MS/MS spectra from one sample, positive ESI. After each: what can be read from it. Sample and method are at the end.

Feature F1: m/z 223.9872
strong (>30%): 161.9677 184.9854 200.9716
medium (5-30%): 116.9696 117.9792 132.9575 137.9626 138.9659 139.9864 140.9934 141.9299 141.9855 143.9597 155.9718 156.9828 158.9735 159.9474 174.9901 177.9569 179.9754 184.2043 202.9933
Likely inorganic or metal-containing ion. RT = 14.6 min

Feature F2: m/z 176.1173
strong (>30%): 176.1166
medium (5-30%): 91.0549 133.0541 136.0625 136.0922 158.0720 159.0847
Ion formula probably C10H14N3+. This scan alone may not settle the call. RT = 14.6 min

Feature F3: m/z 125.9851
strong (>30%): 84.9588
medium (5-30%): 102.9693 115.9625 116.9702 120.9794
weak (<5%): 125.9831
Likely inorganic or metal-containing ion. RT = 14.7 min

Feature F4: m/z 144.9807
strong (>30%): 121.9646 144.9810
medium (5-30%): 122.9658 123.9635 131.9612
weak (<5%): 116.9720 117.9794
Likely inorganic or metal-containing ion. RT = 14.6 min

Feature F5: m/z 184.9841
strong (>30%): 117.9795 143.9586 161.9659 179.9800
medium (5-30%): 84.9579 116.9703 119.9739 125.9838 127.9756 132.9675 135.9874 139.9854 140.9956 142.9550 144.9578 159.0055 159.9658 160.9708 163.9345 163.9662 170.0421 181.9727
Likely inorganic or metal-containing ion. RT = 14.7 min

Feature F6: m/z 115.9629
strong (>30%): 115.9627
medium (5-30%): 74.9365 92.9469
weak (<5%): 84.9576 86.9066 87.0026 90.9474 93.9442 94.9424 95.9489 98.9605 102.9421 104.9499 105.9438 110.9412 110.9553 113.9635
Likely inorganic or metal-containing ion. RT = 14.7 min

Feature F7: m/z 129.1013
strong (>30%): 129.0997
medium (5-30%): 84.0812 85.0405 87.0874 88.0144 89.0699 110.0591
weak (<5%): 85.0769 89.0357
Low-mass fragments fit 89.0699 C3H9N2O+, 84.0812 C5H10N+. RT = 14.6 min

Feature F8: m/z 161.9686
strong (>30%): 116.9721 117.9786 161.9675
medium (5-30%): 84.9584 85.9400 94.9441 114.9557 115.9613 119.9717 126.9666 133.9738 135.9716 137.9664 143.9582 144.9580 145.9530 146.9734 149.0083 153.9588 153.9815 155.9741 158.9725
Likely inorganic or metal-containing ion. RT = 14.7 min

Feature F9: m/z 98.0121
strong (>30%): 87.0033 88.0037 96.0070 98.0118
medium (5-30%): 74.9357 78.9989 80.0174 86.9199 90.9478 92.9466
Ion formula probably C2H3F2O2+. What was isolated is the M+1 isotope of that ion. RT = 14.7 min

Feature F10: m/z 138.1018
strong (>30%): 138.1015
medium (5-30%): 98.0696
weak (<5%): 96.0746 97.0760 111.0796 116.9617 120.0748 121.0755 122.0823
Ion formula probably C7H12N3+. RT = 14.6 min.
Peaks: 97.0760: C5H9N2+ (loss of C2H3N); 98.0696: C4H8N3+ (loss of C3H4); 121.0755: C7H9N2+ (loss of NH3); 138.1015: precursor

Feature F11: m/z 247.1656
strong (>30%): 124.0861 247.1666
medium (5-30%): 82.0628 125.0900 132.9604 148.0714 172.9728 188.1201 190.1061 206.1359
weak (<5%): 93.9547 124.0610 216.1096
Ion formula probably C12H19N6+. This scan alone may not settle the call. RT = 14.6 min.
Peaks: 124.0861: C6H10N3+; 190.1061: C9H12N5+ (loss of C3H7N); 247.1666: precursor

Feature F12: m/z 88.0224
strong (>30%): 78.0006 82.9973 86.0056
The ion is C3H6NS+. This scan alone may not settle the call. RT = 14.7 min

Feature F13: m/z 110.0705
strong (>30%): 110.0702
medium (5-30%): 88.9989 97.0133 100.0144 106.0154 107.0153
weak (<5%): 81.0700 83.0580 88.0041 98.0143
Ion formula probably C5H8N3+. This scan alone may not settle the call. RT = 14.5 min

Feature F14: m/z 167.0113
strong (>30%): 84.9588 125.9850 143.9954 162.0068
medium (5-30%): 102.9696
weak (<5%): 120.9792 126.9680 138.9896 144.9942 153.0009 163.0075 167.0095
Likely inorganic or metal-containing ion. RT = 14.7 min

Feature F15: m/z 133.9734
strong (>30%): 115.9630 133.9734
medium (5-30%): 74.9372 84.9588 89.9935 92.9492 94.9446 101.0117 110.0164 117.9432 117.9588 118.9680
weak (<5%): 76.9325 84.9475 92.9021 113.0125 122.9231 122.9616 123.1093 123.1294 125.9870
Likely inorganic or metal-containing ion. RT = 14.7 min

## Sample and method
Organism: Citrus sinensis
Acquired on: maXis 4G
Preparation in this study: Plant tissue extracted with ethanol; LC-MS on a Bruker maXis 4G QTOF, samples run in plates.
Hlb disease rating: 3
Genotype: rootstock: Cleopatra Mandarin
Strain: Temple
Material: Roots
Dataset: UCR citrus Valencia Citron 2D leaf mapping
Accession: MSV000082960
